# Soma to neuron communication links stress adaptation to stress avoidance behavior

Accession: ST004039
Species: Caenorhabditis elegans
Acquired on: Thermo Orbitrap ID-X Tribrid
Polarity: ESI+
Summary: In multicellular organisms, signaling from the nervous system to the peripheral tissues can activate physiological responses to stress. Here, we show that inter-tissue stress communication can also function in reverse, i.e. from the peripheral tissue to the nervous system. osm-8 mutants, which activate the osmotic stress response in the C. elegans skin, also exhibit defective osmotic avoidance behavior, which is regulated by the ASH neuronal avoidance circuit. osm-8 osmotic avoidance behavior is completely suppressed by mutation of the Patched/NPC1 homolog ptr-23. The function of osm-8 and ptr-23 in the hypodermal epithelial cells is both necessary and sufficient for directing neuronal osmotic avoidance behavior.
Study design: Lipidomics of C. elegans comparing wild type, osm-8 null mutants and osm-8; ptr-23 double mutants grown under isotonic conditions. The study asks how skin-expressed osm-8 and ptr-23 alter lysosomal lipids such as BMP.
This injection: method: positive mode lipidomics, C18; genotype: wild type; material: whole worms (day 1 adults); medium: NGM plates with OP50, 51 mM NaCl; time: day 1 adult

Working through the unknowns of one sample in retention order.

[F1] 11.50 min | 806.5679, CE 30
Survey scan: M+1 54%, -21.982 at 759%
637.5184:999[C42H69O4+] 353.3048:628[C22H41O3+] 170.0574:451 146.9816:411[C2H5NaO4P+] 623.5007:388 747.4928:178[C41H73NaO8P+] 95.0853:163[C7H11+] 184.0731:146 601.5188:124[C39H69O4+] 806.5679:118[precursor] 86.0963:112[C5H12N+] 109.1008:100[C8H13+] 121.1008:100[C9H13+] 638.5223:90 131.0853:85[C10H11+] 119.0854:82[C9H11+] 91.0540:78[C7H7+] 135.1165:76[C10H15+] 93.0696:76[C7H9+] 97.1009:69[C7H13+] 117.0696:66[C9H9+] 107.0852:66[C8H11+] 105.0696:59[C8H9+] 201.1636:58[C15H21+] 145.1011:56[C11H13+] 133.1009:55[C10H13+] 123.1167:47[C9H15+] 159.1162:47[C12H15+] 407.3152:47[C25H43O4+] 624.5068:45 149.1320:37 279.2679:32 354.3098:26 147.1166:26 173.1326:25 111.1162:24
Result: Best ion formula, uncertain: C44H82NNaO8P+. Likely class: Glycerophospholipids. This scan alone may not settle the call.

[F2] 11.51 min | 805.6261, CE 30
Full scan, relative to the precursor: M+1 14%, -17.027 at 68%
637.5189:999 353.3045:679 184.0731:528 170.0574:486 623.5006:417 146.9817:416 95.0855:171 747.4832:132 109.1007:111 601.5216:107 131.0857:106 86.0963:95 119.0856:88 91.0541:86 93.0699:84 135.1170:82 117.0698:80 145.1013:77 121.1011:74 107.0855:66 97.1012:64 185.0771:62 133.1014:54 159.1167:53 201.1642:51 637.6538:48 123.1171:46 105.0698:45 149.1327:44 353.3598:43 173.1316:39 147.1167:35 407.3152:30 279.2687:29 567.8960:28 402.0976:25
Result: Small ions: 159.1167 C12H15+, 145.1013 C11H13+, 135.1170 C10H15+, 121.1011 C9H13+, 119.0856 C9H11+, 117.0698 C9H9+, 109.1007 C8H13+, 107.0855 C8H11+, 97.1012 C7H13+, 95.0855 C7H11+, 93.0699 C7H9+, 91.0541 C7H7+, 86.0963 C5H12N+.

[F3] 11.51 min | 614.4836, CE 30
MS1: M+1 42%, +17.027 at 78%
133.0857:999[C6H13O3+] 89.0595:917[C4H9O2+] 159.6626:528 101.3708:405 228.3100:367 298.5964:350
Result: C31H68NO10+; most likely C31H64O10 as [M+NH4]+. No structure assigned. Likely class: Organooxygen compounds.

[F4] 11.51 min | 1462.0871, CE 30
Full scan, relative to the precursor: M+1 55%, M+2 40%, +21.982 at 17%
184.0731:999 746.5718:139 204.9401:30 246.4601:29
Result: Best ion formula, uncertain: C78H156N2NaO16P2+. Another ion of the same compound would help confirm this.

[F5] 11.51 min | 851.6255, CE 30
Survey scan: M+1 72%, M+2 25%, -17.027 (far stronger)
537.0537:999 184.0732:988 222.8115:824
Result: Best ion formula, uncertain: C48H88N2O8P+. Another ion of the same compound would help confirm this. Much of the strong signal is not assigned to this ion.

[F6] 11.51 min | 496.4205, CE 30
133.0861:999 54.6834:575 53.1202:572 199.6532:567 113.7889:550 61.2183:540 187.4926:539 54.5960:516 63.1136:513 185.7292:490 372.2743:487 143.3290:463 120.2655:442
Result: Composition C26H58NO7+; not identified further. This scan alone may not settle the call. Much of the strong signal is not assigned to this ion.

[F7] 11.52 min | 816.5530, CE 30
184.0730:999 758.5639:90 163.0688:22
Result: Best ion formula, uncertain: C45H80NNaO8P+. Likely class: Glycerophospholipids. Another ion of the same compound would help confirm this. The spectrum may be mixed.

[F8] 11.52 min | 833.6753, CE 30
184.0731:999[C5H15NO4P+]
Result: Tentatively the lipid PC 38:1 (C46H90NO8P, [M+NH4]+). This scan alone may not settle the call.

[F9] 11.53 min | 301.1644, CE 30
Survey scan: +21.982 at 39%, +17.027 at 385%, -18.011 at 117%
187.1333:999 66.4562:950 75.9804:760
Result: Best ion formula, uncertain: C15H25O6+. Another ion of the same compound would help confirm this.

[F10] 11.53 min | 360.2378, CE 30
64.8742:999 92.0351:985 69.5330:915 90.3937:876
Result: Best ion formula, uncertain: C18H34NO6+. Another ion of the same compound would help confirm this. Much of the strong signal is not assigned to this ion. The spectrum may be mixed.

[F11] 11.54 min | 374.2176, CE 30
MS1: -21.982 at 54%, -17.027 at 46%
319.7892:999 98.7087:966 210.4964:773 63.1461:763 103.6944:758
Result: Best ion formula, uncertain: C18H32NO7+. This scan alone may not settle the call. Much of the strong signal is not assigned to this ion.

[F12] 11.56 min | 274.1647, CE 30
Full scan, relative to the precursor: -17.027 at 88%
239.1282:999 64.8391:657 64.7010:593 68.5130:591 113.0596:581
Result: Composition C13H24NO5+; not identified further. This scan alone may not settle the call.

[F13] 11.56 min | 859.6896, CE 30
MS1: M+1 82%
184.0733:999[C5H15NO4P+] 262.1908:107 486.3029:105 122.9705:101
Result: C48H96N2O8P+; most likely C48H92NO8P as [M+NH4]+. No structure assigned. Likely class: Glycerophospholipids.

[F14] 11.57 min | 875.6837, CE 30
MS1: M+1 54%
184.0730:999[C5H15NO4P+] 490.3306:133 758.5730:80 491.3377:76 300.0138:68 301.0134:66 221.1908:52
Result: Best ion formula, uncertain: C48H96N2O9P+.

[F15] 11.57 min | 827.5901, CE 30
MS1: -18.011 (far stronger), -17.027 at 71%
184.0732:999[C5H15NO4P+] 394.9109:449 270.1819:441[C11H29NO4P+] 303.2587:428 185.0756:409 97.9165:397
Result: Best ion formula, uncertain: C45H84N2O9P+.

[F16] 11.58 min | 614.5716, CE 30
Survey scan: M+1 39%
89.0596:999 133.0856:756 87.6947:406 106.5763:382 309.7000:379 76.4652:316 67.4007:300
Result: Best ion formula, uncertain: C37H76NO5+. Much of the strong signal is not assigned to this ion.
